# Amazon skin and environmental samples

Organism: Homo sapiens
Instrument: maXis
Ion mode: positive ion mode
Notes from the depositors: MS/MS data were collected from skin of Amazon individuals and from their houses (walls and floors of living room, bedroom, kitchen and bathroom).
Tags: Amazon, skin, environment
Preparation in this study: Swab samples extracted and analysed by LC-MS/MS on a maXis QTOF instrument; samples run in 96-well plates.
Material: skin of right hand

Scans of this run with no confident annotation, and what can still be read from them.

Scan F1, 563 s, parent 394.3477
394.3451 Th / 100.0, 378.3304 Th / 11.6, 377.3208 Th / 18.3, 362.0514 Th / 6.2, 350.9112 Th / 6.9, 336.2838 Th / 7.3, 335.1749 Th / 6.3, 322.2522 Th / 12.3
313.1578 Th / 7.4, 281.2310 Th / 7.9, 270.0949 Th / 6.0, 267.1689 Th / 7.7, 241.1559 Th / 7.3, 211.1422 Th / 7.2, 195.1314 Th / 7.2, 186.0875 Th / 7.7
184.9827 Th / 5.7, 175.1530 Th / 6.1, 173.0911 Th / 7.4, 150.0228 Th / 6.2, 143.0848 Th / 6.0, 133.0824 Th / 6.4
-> Best ion formula, uncertain: C28H44N+. The call may need more than this one scan.

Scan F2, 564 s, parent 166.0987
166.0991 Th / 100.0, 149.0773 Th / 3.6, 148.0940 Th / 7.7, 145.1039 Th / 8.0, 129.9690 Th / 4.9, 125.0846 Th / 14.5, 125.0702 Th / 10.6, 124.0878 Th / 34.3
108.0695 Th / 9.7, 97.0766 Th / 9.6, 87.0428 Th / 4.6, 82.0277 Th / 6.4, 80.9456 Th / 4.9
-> Losses from the precursor: C2H2O to 124.0878. Low-mass fragments fit 97.0766 C5H9N2+. Ranked ion formulas (unconfirmed): C8H12N3O+ (58% of fragment height). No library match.

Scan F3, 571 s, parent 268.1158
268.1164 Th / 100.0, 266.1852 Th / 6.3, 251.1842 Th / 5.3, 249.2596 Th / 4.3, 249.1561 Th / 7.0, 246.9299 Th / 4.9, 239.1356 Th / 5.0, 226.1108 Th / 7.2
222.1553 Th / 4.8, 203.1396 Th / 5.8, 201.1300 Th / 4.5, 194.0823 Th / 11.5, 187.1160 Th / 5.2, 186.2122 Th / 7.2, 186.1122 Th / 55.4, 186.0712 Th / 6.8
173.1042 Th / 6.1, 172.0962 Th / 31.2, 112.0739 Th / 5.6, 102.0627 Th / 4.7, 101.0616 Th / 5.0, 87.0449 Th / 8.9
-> Best ion formula, uncertain: C11H19NNaO5+. Estimated probability 0.57.
Candidates for C11H19NO5 [M+Na]+, with the chance of each: CC(=O)OCCCN(CCOC(C)=O)C(C)=O (in silico), p=8%; CC(=O)OCCN1CCC(O)C1COC(C)=O, p=3%; none of these, p=89%
Assigned peaks: 268.1164 C11H19NNaO5+ (precursor); 194.0823 C10H12NO3+ (CH7NaO2 lost); 186.1122 C9H16NO3+ (C2H3NaO2 lost); 172.0962 C8H14NO3+ (C3H5NaO2 lost); 112.0739 C4H11NNaO+; 87.0449 C4H7O2+

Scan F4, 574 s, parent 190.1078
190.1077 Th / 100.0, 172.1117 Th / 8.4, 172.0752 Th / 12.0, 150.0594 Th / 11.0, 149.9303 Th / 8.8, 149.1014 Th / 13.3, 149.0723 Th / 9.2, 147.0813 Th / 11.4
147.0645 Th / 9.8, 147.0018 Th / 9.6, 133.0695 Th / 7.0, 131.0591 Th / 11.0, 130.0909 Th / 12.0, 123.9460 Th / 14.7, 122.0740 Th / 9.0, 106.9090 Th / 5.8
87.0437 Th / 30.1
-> Best ion formula, uncertain: C8H16NO4+.

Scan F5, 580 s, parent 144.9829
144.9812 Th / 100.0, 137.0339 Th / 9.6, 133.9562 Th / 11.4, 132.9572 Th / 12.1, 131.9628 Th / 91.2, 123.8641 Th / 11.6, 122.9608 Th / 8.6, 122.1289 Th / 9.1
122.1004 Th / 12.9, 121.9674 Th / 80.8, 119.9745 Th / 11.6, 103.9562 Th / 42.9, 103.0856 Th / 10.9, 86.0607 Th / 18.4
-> Probably not a sample metabolite as such: iron adduct ion, FeC3H7NO2+. Estimated probability 0.95.

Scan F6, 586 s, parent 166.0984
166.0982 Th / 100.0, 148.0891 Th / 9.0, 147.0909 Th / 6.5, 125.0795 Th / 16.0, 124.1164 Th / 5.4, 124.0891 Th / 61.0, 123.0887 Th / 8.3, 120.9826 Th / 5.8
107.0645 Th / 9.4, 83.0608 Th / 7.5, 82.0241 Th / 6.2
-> Ion formula C8H12N3O+; adduct and structure open. This scan alone may not settle the call.

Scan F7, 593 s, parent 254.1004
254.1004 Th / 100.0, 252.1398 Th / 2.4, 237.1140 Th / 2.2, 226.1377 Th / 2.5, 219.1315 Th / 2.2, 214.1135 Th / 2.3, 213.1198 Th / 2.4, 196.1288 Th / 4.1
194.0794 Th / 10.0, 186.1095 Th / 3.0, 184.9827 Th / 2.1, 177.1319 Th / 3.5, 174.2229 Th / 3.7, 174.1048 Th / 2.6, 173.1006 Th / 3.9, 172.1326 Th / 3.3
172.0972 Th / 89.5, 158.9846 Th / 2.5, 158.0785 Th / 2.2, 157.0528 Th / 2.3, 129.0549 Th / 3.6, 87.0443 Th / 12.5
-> [M+Na]+ of C10H17NO5; best candidate, uncertain: 2-[acetyl(2-acetyloxyethyl)amino]ethyl acetate, CC(=O)OCCN(CCOC(C)=O)C(C)=O. Estimated probability 0.57.
Candidates for C10H17NO5 [M+Na]+, with the chance of each: 2-[acetyl(2-acetyloxyethyl)amino]ethyl acetate, CC(=O)OCCN(CCOC(C)=O)C(C)=O, p=57%; none of these, p=43%
Assigned peaks: 254.1004 C10H17NNaO5+ (precursor); 194.0794 C8H13NNaO3+ (C2H4O2 lost); 172.0972 C8H14NO3+ (C2H3NaO2 lost); 129.0549 C6H9O3+; 87.0443 C4H7O2+

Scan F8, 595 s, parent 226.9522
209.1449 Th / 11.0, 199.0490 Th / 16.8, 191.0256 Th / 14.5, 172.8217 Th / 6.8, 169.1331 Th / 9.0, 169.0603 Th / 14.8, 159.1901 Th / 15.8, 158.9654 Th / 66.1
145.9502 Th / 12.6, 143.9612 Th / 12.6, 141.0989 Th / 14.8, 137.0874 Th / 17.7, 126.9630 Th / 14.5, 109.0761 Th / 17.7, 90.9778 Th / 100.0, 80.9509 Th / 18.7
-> Probably not a sample metabolite as such: salt cluster ion, C3HO4F3Na3+. This scan alone may not settle the call. Estimated probability 0.95.

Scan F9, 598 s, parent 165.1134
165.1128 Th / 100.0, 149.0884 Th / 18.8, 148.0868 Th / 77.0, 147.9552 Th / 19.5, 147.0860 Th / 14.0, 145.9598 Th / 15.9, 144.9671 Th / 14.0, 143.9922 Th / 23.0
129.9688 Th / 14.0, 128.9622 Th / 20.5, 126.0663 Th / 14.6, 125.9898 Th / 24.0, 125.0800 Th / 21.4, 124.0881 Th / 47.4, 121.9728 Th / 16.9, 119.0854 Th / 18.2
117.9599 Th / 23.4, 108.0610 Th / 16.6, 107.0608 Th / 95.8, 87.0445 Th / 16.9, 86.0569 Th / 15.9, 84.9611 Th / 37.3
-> Best ion formula, uncertain: C8H13N4+.

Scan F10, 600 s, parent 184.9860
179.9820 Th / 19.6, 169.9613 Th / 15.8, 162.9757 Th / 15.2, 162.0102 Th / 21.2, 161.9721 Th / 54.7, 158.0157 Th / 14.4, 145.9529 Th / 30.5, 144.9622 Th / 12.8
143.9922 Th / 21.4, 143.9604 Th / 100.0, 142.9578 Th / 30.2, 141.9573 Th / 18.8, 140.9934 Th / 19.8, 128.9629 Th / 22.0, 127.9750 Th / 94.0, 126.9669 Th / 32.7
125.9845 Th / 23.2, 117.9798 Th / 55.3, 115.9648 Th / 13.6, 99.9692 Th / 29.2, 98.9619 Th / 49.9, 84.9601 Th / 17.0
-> Likely inorganic or metal-containing ion. This scan alone may not settle the call. Estimated probability 0.71.
